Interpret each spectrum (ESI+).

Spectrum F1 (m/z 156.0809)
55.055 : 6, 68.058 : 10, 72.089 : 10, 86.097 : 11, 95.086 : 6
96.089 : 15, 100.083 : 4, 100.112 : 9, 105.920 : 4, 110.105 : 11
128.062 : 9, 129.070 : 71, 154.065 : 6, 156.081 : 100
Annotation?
Tentative composition C11H10N+. Confidence 0.61. RT 3.3 min.
Annotated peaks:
- m/z 156.081 C11H10N+ precursor
- m/z 129.070 C10H9+
- m/z 128.062 C10H8+•

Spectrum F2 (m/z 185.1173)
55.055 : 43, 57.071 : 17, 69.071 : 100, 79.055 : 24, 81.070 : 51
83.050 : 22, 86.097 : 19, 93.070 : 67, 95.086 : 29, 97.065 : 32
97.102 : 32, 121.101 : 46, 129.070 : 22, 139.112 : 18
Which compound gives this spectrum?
Precursor loses CH2O2 to 139.112, CH2O2 + H2O to 121.101. Low-mass fragments fit 139.112 C9H15O+, 121.101 C9H13+, 97.102 C7H13+, 97.065 C6H9O+, 95.086 C7H11+, 93.070 C7H9+, 83.050 C5H7O+, 81.070 C6H9+, 79.055 C6H7+, 69.071 C5H9+. RT 3.4 min.

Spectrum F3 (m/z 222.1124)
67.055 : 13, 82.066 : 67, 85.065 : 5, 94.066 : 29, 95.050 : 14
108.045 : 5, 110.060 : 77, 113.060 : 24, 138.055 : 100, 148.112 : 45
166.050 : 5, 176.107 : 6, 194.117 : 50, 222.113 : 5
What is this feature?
Ion C12H16NO3+, likely [M+H]+ of C12H15NO3; structure open. This scan alone may not settle the call. Confidence 0.75. RT 4.2 min.
Chance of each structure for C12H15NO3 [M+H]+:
- CCC(C)C1C(=O)OCc2ccc(C=O)n21 0.37
- Cc1ccc(C=O)n1C1C(=O)OC(C)C1C (in silico) 0.03
- none of these 0.60
Annotated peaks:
- m/z 222.113 C12H16NO3+ precursor
- m/z 194.117 C11H16NO2+
- m/z 176.107 C11H14NO+
- m/z 166.050 C8H8NO3+
- m/z 148.112 C10H14N+
- m/z 138.055 C7H8NO2+
- m/z 113.060 C6H9O2+
- m/z 110.060 C6H8NO+
- m/z 108.045 C6H6NO+
- m/z 95.050 C6H7O+
- m/z 94.066 C6H8N+
- m/z 85.065 C5H9O+
- m/z 82.066 C5H8N+
- m/z 67.055 C5H7+

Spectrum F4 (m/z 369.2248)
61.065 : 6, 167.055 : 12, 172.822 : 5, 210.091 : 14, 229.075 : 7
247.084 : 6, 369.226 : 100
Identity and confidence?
Tentative composition C18H34NaO6+. Another ion of the same compound would help confirm this. RT 4.2 min.

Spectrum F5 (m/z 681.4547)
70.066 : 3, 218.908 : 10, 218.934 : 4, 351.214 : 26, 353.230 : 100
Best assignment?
No confident match or formula. RT 4.4 min.

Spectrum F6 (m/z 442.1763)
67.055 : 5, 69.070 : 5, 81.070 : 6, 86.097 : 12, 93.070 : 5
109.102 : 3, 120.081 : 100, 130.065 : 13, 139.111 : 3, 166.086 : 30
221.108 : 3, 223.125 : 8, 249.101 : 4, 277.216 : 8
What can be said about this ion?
Candidate ion formulas, none certain: C26H24N3O4+ 0.66. If right, neutral C26H23N3O4, [M+H]+. Assuming C26H24N3O4+: peaks explained: 166.086 C9H12NO2+, 130.065 C9H8N+, 120.081 C8H10N+, 93.070 C7H9+, 86.097 C5H12N+, 81.070 C6H9+, 69.070 C5H9+, 67.055 C5H7+. RT 4.8 min.

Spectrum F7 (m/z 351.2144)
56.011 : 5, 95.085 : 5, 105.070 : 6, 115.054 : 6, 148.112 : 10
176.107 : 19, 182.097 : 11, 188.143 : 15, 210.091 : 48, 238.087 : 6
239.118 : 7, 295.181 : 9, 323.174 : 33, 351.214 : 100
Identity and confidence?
Low-mass fragments fit 148.112 C10H14N+, 115.054 C9H7+, 105.070 C8H9+, 95.085 C7H11+. RT 4.9 min.

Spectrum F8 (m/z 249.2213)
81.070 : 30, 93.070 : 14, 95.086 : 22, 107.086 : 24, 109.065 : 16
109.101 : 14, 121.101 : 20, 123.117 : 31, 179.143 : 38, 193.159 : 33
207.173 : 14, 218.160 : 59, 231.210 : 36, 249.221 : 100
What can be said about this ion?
Ion formula C17H29O+; adduct and structure open. Confidence 1.00. RT 5.5 min.
Annotated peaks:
- m/z 249.221 C17H29O+ precursor
- m/z 193.159 C13H21O+
- m/z 179.143 C12H19O+
- m/z 123.117 C9H15+
- m/z 121.101 C9H13+
- m/z 109.101 C8H13+
- m/z 109.065 C7H9O+
- m/z 107.086 C8H11+
- m/z 95.086 C7H11+
- m/z 93.070 C7H9+
- m/z 81.070 C6H9+

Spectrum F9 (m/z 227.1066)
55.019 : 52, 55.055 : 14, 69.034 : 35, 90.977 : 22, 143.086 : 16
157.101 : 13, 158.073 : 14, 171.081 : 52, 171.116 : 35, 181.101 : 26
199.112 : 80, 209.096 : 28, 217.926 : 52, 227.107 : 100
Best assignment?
Precursor loses H2O to 209.096, CO to 199.112, CH2O2 to 181.101. Low-mass fragments fit 143.086 C11H11+, 69.034 C4H5O+, 55.055 C4H7+. RT 5.7 min.

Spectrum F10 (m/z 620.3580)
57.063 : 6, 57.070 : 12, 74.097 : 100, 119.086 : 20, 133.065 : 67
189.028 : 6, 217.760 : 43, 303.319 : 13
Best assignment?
Low-mass fragments fit 119.086 C9H11+, 74.097 C4H12N+, 57.070 C4H9+. RT 6.0 min.

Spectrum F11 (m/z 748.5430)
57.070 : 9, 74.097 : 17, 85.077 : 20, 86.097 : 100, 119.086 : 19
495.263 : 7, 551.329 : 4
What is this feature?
Low-mass fragments fit 119.086 C9H11+, 86.097 C5H12N+, 85.077 C4H9N2+, 74.097 C4H12N+, 57.070 C4H9+. Commonly read as 86.097 (leucine or isoleucine immonium), though other structures fit. RT 6.5 min.

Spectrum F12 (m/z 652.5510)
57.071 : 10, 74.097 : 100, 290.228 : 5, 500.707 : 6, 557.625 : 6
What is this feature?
Tentative composition C39H74NO6+. Confidence 0.82. RT 7.7 min.
Annotated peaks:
- m/z 57.071 C4H9+

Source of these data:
Organisms in the study include: Botrytis cinerea, Bacillus subtilis
MS platform: Q Exactive HF
Study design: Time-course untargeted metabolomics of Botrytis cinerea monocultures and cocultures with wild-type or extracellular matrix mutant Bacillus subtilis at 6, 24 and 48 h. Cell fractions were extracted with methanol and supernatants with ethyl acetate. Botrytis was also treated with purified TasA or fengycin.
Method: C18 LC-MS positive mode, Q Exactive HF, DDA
Title: Botrytis-Bacillus - Interaction
